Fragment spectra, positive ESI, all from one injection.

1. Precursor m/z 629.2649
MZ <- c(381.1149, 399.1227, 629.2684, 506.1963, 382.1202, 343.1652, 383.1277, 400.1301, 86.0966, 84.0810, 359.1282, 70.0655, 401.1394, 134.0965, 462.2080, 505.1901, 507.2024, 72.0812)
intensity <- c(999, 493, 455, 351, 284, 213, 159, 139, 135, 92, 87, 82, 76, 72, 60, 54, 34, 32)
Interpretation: Low-mass fragments fit 134.0965 C9H12N+, 86.0966 C5H12N+, 84.0810 C5H10N+, 70.0655 C4H8N+. Retention 3.9 min.

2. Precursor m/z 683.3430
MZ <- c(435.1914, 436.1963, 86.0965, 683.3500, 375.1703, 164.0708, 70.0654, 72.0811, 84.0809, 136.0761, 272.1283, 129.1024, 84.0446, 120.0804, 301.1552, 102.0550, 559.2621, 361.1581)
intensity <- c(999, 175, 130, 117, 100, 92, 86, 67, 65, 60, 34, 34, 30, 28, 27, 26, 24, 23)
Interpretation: Low-mass fragments fit 136.0761 C8H10NO+, 86.0965 C5H12N+, 84.0809 C5H10N+, 72.0811 C4H10N+, 70.0654 C4H8N+. Retention 3.9 min.

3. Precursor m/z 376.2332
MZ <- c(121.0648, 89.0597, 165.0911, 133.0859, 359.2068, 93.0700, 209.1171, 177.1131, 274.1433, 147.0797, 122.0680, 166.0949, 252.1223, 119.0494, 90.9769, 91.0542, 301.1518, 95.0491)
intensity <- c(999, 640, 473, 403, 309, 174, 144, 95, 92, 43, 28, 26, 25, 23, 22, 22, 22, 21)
assignment <- c("C8H9O+ (piece *CCOc1ccccc1)", "C4H9O2+ (piece *CCOCCO)", "C10H13O2+ (piece *CCOCCOc1ccccc1)", "C6H13O3+ (piece *CCOCCOCCO)", "C18H31O7+ (loss of NH3)", "C7H9+", NA, NA, "C16H20NO3+ (loss of C2H14O4)", "C10H11O+", NA, NA, NA, NA, NA, NA, NA, NA)
Interpretation: [M+NH4]+ of C18H30O7, probably OCCOCCOCCOCCOCCOCCOc1ccccc1. Class: Phenol ethers. (p = 0.78). Retention 3.9 min.
Chance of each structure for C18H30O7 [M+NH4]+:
- OCCOCCOCCOCCOCCOCCOc1ccccc1, p=0.78
- not listed, p=0.22

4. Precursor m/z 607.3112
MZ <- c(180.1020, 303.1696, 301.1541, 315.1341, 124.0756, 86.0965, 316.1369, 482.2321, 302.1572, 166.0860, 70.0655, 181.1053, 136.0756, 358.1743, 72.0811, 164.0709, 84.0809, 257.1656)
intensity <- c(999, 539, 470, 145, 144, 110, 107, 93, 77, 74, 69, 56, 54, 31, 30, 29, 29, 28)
assignment <- c("C10H14NO2+", "C17H23N2O3+", "C17H21N2O3+", "C17H19N2O4+", "C7H10NO+", "C5H12N+", "C12H20N4O6+•", "C31H32NO4+ (loss of C2H11N3O3)", NA, "C9H12NO2+", "C4H8N+", NA, "C8H10NO+", NA, NA, NA, NA, NA)
Interpretation: C33H43N4O7+; most likely C33H42N4O7 as [M+H]+. No structure assigned. Class: Tetrapyrroles and derivatives. (p = 0.88). Retention 4.0 min.

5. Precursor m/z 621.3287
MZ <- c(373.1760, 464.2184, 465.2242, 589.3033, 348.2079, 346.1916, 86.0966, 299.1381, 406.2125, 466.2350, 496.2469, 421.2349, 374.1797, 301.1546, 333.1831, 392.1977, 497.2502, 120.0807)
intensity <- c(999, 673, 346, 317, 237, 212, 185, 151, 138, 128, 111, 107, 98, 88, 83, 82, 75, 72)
assignment <- c("C20H25N2O5+", "C26H30N3O5+ (loss of C8H15NO2)", "C26H31N3O5+•", "C33H41N4O6+ (loss of CH4O)", "C22H26N3O+", "C22H24N3O+", "C5H12N+", "C17H19N2O3+", "C24H28N3O3+", NA, "C32H34NO4+ (loss of C2H11N3O3)", "C22H33N2O6+", NA, "C17H21N2O3+", NA, "C23H26N3O3+", NA, "C8H10N+")
Interpretation: Best ion formula, uncertain: C34H45N4O7+. (p = 0.74). Retention 4.0 min.

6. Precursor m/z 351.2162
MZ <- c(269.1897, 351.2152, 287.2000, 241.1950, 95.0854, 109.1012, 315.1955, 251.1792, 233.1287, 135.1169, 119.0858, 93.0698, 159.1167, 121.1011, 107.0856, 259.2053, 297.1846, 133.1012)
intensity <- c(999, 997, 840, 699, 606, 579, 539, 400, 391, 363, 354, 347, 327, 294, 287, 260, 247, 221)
assignment <- c("C19H25O+ (loss of CH6O4)", "precursor", "C19H27O2+ (loss of CH2O2 + H2O)", "C18H25+ (loss of C2H6O5)", "C7H11+", "C8H13+", "C20H27O3+ (loss of 2 H2O)", "C19H23+ (loss of CH8O5)", NA, "C10H15+", "C9H11+", "C7H9+", "C12H15+ (loss of C8H16O5)", "C9H13+", "C8H11+", "C18H27O+ (loss of C2H4O4)", "C20H25O2+ (loss of 3 H2O)", "C10H13+")
Interpretation: C20H31O5+; most likely C20H30O5 as [M+H]+. No structure assigned. (p = 0.83). Retention 4.0 min.

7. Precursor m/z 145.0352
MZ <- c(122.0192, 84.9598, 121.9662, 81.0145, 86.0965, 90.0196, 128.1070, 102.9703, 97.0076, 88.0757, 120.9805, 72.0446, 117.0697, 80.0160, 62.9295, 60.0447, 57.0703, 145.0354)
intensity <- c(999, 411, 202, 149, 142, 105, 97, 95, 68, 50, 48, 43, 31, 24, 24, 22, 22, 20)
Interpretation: Not annotated. Retention 4.0 min.

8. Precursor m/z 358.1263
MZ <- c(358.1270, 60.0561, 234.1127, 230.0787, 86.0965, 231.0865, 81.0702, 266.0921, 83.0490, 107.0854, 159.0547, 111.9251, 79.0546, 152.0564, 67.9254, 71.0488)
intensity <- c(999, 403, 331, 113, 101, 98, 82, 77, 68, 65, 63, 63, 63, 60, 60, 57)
assignment <- c("precursor", NA, "C13H16NO3+ (loss of C4H5NaO3)", "C11H13NNaO3+ (loss of C6H8O3)", "C5H12N+", "C10H15O6+ (loss of C7H6NNa)", "C6H9+", "C15H15NaO3+•", "C5H7O+", "C8H11+", NA, NA, "C6H7+", NA, NA, "C4H7O+")
Interpretation: Best ion formula, uncertain: C17H21NNaO6+. Another ion of the same compound would help confirm this. (p = 0.88). Retention 4.0 min.

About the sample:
Organism or sample type: Homo sapiens
Instrument: Q Exactive
Material: stool
Method: C18 RP UHPLC positive, Q Exactive
Treatment: stored in buffer
Data set: Neurogerm Core buffer-stored samples.
Tags: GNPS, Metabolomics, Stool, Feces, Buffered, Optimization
